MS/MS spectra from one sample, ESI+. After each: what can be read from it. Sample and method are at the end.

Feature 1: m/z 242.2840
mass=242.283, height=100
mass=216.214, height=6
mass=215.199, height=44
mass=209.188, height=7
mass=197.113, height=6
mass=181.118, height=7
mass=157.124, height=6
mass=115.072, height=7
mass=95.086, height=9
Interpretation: Tentative composition C16H36N+. Retention 475 s.

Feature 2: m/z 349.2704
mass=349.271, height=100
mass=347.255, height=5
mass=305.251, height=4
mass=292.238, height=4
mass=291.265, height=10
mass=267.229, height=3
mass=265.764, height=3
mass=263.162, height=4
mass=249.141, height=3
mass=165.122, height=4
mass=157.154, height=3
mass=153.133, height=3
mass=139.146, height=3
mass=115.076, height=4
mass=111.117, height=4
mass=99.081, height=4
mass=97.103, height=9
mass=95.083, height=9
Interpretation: Tentative composition C22H37O3+. A better scan would help confirm this. Retention 478 s.

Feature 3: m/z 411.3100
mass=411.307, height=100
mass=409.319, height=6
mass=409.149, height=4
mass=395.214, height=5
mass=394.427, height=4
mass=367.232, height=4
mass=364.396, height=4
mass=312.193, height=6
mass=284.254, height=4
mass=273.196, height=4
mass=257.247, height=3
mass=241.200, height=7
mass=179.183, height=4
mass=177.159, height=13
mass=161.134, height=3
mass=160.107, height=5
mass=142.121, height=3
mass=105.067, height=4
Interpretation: Tentative composition C24H43O5+. A better scan would help confirm this. Retention 484 s.

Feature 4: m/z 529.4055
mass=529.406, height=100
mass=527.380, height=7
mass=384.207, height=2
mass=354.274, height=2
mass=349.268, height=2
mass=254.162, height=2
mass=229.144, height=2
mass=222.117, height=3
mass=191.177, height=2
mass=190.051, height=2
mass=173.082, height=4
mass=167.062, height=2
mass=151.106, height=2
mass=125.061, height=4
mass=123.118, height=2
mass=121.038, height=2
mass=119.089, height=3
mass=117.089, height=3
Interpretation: Tentative composition C28H58NaO7+. Another ion of the same compound would help confirm this. Retention 481 s.

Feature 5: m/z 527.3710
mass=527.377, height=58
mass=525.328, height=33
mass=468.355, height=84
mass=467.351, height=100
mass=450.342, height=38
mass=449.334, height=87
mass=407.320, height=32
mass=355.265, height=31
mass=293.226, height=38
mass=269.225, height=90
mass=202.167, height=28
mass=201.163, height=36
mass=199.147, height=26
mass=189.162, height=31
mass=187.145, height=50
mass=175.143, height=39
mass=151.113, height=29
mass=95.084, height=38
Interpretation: Precursor loses C2H4O2 to 467.351. Retention 479 s.

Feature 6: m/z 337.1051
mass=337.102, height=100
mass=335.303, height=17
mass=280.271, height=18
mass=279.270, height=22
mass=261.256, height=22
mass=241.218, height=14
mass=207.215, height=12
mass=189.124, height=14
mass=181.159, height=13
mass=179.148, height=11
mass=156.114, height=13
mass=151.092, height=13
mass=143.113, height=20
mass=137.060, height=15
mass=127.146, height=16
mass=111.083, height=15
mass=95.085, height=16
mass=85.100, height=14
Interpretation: Tentative composition C18H18NaO5+. A better scan would help confirm this. Some main peaks are unassigned, so the spectrum may be mixed. Retention 484 s.

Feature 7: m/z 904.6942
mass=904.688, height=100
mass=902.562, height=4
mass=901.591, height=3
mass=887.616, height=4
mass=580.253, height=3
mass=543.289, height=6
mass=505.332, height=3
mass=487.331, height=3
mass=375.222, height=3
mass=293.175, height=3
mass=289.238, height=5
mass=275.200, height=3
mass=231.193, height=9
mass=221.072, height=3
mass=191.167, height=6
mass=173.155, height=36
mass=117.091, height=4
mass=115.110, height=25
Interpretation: Tentative composition C46H98NO15+. Another ion of the same compound would help confirm this. Retention 475 s.

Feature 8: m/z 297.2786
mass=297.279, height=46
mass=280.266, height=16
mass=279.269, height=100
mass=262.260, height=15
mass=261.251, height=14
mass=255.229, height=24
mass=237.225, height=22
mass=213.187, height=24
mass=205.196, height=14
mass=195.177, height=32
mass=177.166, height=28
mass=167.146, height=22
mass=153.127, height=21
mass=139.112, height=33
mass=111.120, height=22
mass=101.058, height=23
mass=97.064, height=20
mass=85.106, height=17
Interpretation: Tentatively the lipid FA 19:1 (C19H36O2, [M+H]+). Some main peaks are unassigned, so the spectrum may be mixed. Retention 483 s.

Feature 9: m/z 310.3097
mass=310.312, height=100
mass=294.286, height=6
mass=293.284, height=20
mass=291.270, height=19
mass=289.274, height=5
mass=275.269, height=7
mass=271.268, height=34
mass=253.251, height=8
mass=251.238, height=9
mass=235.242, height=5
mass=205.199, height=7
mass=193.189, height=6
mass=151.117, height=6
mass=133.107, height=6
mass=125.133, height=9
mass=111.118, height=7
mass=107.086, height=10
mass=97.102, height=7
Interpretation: Tentative composition C20H40NO+. Retention 473 s.

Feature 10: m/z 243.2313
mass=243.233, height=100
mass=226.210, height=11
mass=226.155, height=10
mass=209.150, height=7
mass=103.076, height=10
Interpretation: C15H31O2+; most likely C15H30O2 as [M+H]+. No structure assigned. Retention 483 s.

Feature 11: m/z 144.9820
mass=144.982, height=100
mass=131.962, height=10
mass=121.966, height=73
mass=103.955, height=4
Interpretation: Reads as inorganic or metal-containing ion. Retention 477 s.

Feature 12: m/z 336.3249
mass=336.326, height=100 <C22H42NO+ precursor>
mass=320.307, height=9
mass=319.299, height=71 <C22H39O+ (loss of NH3)>
mass=319.240, height=6
mass=314.803, height=6
mass=301.283, height=6
mass=291.152, height=7
mass=280.261, height=7 <C18H34NO+ (loss of C4H8)>
mass=240.233, height=7 <C15H30NO+ (loss of C7H12)>
mass=235.238, height=6
mass=212.197, height=8
mass=193.157, height=7
mass=178.178, height=8
mass=170.151, height=13
mass=139.145, height=6
mass=137.135, height=10
mass=135.116, height=7 <C10H15+>
mass=103.075, height=7
Interpretation: Tentative composition C22H42NO+. Retention 480 s.

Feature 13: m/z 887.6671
mass=887.668, height=9 <C46H95O15+ precursor>
mass=423.331, height=5 <C22H47O7+>
mass=405.319, height=4 <C22H45O6+>
mass=365.290, height=5 <C19H41O6+>
mass=347.279, height=5 <C19H39O5+>
mass=307.245, height=5 <C16H35O5+>
mass=291.215, height=6 <C15H31O5+>
mass=289.238, height=13 <C16H33O4+>
mass=250.206, height=6
mass=249.205, height=14 <C13H29O4+>
mass=232.197, height=5
mass=231.195, height=47 <C13H27O3+>
mass=191.161, height=6
mass=175.131, height=6
mass=174.157, height=9
mass=173.153, height=100 <C10H21O2+>
mass=117.091, height=4 <C6H13O2+>
mass=115.112, height=27 <C7H15O+>
Interpretation: Tentative composition C46H95O15+. Class: Organooxygen compounds. Retention 474 s.
Candidates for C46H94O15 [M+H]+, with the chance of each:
- CCCCOCC(C)OCC(C)OCC(C)OCC(C)OCC(C)OCC(C)OCC(C)OCC(C)OCC(C)OCC(C)OCC(C)OCC(C)OCC(C)OCC(C)O, p=0.37
- CCCCOC(C)COC(C)COC(C)COC(C)COC(C)COC(C)COC(C)COC(C)COC(C)COC(C)COC(C)COC(C)COC(C)COC(C)CO, p=0.14
- something else, p=0.49

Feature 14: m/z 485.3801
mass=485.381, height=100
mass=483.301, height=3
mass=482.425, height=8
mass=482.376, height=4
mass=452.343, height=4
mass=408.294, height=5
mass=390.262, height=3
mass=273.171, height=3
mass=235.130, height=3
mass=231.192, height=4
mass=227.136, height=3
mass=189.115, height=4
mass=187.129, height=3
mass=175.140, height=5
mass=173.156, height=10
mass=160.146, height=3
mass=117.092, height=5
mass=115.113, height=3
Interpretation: Tentative composition C26H54NaO6+. Another ion of the same compound would help confirm this. Retention 483 s.

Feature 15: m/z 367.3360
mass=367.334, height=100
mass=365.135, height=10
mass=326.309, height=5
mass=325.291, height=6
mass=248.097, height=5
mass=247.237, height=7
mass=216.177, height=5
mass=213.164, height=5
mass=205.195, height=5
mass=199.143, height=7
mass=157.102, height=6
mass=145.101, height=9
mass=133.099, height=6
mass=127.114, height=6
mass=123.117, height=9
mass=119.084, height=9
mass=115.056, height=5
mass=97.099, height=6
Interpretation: Composition C27H43+; not identified further. A better scan would help confirm this. Retention 479 s.

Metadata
Organism or sample type: Homo sapiens
Acquired on: maXis
Preparation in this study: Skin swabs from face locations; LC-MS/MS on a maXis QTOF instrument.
Treatment: Colgate facial cleanser
Time: day 14, 88 hours after use
Material: facial skin swab
Study: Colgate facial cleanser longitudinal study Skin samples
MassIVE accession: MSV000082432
